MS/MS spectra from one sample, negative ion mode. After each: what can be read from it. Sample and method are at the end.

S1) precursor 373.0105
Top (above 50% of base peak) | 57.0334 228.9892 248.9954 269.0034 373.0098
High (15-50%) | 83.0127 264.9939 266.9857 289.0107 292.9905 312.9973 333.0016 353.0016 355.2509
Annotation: Losses from the precursor: HF to 353.0016. No formula scored well. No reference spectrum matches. The spectrum may be mixed. RT = 370 s CE 40.

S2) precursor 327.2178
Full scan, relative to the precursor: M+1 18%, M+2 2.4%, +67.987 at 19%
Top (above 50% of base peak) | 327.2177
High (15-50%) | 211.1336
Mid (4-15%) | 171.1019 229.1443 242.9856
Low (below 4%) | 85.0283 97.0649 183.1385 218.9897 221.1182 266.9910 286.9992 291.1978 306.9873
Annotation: No formula scored well. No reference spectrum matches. RT = 374 s CE 40.

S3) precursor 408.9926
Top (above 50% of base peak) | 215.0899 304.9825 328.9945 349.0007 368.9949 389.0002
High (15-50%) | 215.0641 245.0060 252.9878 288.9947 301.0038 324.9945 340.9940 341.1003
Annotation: Probably not a sample metabolite as such: copper adduct ion, CuC16H14N2O5S-. The spectrum may be mixed. RT = 370 s CE 40.

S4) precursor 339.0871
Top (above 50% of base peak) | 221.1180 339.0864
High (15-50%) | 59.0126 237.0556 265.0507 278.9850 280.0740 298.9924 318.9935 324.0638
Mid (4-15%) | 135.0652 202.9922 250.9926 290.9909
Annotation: Tentative composition C19H15O6-. The spectrum may be mixed. RT = 366 s CE 40.

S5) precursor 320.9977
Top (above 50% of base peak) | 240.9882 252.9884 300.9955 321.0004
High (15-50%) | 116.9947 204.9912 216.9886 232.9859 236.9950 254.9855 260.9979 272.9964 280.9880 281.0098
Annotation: Reads as metal adduct ion. The spectrum may be mixed. RT = 372 s CE 40.

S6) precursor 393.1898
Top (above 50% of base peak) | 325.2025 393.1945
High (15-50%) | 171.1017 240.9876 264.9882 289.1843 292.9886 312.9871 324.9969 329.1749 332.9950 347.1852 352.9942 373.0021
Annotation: No formula scored well. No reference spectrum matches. The spectrum may be mixed. RT = 366 s CE 40.

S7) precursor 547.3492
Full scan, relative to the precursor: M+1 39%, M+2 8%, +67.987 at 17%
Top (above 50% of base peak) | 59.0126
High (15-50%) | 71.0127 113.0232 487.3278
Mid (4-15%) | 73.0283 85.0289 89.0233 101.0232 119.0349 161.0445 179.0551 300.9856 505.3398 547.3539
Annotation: Formula candidates: C29H47N4O6- 0.10. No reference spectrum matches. RT = 370 s CE 40.

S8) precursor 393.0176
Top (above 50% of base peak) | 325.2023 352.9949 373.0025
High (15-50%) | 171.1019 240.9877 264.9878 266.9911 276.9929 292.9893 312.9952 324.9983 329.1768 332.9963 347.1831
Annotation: No formula scored well. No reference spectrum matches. The spectrum may be mixed. RT = 368 s CE 40.

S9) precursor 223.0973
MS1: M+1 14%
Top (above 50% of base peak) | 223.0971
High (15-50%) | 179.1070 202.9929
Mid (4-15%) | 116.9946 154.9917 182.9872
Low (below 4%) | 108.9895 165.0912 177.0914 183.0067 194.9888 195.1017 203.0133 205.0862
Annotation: The ion is C12H15O4-. RT = 368 s CE 40.

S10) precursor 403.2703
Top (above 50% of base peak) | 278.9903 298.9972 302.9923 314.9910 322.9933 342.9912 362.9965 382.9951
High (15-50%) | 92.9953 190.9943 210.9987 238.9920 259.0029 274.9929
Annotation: Tentative composition C21H39O7-. Another ion of the same compound would help confirm this. Some main peaks are unassigned, so the spectrum may be mixed. The spectrum may be mixed. RT = 374 s CE 40.

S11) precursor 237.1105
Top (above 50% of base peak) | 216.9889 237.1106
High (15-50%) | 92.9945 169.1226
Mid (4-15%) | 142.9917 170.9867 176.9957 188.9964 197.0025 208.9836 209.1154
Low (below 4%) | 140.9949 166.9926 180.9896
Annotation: The ion is C11H18NaO4-. Another ion of the same compound would help confirm this. The spectrum may be mixed. RT = 373 s CE 40.

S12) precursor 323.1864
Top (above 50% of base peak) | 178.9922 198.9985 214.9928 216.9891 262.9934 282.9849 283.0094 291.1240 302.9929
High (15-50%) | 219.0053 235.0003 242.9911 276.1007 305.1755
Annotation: Tentative composition C18H27O5-. Another ion of the same compound would help confirm this. Some main peaks are unassigned, so the spectrum may be mixed. The spectrum may be mixed. RT = 367 s CE 40.

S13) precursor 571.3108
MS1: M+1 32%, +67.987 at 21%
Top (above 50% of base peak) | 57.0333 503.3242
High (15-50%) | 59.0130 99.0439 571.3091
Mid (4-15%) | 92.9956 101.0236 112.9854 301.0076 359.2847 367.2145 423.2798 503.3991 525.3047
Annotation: No formula scored well. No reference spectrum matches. RT = 372 s CE 40.

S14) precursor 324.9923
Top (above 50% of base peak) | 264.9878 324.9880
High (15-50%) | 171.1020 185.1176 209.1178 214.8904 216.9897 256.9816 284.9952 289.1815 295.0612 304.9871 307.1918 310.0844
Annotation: No formula scored well. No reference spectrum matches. The spectrum may be mixed. RT = 366 s CE 40.

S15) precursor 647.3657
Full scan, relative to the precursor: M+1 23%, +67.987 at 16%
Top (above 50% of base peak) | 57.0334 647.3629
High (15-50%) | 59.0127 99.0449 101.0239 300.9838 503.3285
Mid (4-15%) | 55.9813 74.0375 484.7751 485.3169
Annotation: Formula candidates: C26H56N4O12P- 0.29. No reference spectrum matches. RT = 367 s CE 40.

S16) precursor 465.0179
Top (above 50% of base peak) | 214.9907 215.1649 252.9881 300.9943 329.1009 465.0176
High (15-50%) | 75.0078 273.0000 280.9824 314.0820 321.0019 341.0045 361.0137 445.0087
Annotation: Losses from the precursor: HF to 445.0087. No formula scored well. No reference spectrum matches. The spectrum may be mixed. RT = 364 s CE 40.

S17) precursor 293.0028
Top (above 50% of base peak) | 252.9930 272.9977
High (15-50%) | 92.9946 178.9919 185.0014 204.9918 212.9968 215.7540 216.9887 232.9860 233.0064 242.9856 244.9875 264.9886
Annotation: Reads as metal adduct ion. The spectrum may be mixed. RT = 375 s CE 40.

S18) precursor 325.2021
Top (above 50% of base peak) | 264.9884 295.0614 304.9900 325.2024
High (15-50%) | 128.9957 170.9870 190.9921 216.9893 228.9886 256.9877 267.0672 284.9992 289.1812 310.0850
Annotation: No formula scored well. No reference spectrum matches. The spectrum may be mixed. RT = 363 s CE 40.

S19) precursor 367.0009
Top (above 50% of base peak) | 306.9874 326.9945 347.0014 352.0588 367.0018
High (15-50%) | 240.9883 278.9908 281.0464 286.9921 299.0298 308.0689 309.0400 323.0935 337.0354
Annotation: Reads as metal adduct ion. The spectrum may be mixed. RT = 374 s CE 40.

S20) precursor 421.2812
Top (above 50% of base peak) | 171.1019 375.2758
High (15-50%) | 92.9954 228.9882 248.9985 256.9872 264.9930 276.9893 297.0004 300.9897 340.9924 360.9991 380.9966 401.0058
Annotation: Tentative composition C21H41O8-. Another ion of the same compound would help confirm this. Some main peaks are unassigned, so the spectrum may be mixed. The spectrum may be mixed. RT = 364 s CE 40.

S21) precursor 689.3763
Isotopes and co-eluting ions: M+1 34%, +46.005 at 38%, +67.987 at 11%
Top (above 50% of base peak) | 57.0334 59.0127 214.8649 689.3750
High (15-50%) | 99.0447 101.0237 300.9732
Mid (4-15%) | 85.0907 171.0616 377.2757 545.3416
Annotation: No formula scored well. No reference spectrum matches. RT = 365 s CE 40.

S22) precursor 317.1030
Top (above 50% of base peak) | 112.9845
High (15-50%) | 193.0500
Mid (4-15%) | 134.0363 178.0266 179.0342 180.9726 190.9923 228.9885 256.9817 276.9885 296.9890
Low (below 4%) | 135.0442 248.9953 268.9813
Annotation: Tentative composition C17H17O6-. Some main peaks are unassigned, so the spectrum may be mixed. The spectrum may be mixed. RT = 364 s CE 40.

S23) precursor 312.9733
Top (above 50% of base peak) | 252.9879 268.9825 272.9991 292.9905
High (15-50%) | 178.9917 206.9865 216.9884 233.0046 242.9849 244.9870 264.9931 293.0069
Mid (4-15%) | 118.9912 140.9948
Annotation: Losses from the precursor: CO2 to 268.9825. No formula scored well. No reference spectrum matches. The spectrum may be mixed. RT = 371 s CE 40.

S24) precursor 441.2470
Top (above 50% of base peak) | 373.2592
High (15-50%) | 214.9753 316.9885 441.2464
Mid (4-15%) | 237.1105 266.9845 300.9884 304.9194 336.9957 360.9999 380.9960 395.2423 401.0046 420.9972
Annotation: Tentative composition C21H38NaO8-. Another ion of the same compound would help confirm this. The spectrum may be mixed. RT = 374 s CE 40.

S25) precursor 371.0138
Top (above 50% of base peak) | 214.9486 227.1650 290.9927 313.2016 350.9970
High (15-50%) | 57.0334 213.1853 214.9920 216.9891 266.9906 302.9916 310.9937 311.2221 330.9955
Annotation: No formula scored well. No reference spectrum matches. The spectrum may be mixed. RT = 375 s CE 40.

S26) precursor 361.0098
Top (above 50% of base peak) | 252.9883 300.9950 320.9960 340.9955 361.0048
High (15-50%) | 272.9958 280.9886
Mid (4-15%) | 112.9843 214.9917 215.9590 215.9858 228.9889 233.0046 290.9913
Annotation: Reads as metal adduct ion. The spectrum may be mixed. RT = 374 s CE 40.

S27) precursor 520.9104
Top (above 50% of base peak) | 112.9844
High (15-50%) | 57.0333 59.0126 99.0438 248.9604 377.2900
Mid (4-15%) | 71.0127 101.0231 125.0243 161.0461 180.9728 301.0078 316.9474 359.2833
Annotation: Reads as inorganic or metal-containing ion. A better scan would help confirm this. The spectrum may be mixed. RT = 372 s CE 40.

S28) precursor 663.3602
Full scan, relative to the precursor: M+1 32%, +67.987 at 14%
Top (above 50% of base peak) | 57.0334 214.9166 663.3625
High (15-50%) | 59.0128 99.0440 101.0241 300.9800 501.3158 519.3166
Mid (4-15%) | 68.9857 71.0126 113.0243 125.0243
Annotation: No formula scored well. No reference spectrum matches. RT = 365 s CE 40.

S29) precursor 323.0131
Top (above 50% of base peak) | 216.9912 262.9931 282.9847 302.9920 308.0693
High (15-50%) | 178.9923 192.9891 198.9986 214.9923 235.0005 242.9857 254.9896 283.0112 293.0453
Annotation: No formula scored well. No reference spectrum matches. The spectrum may be mixed. RT = 372 s CE 40.

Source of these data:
Organism: Triticum aestivum
Acquired on: Thermo Q Exactive HF-X Orbitrap
Sample metadata: extract: 80% methanol; method: negative polarity, C18; strain: Zhengmai 7698; material: grain; cultivar: ZM7698; chromatography: Reversed phase; Thermo Hypersil GOLD C18 (100 x 2.1mm, 1.9um)
Title: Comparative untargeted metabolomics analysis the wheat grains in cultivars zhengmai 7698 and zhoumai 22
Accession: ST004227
